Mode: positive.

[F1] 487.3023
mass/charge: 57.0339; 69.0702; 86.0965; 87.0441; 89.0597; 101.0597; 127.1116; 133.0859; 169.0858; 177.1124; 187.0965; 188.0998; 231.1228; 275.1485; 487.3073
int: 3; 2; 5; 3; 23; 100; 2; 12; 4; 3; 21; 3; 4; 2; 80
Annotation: Small ions: 89.0597 C4H9O2+, 86.0965 C5H12N+. Commonly read as 89.0597 (polyethylene glycol unit), though other structures fit. Formula candidates: C24H43N2O8+ (score 0.16, explains 96%). Observed at 3.4 min.

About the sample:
Sample origin: Homo sapiens
Acquired on: Q Exactive
Study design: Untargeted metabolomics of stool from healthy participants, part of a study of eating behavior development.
Clinical group: healthy
Material: stool
Method: C18 RP-UHPLC, Q Exactive, positive mode
Extract: ethanol-water (9:1)
Study: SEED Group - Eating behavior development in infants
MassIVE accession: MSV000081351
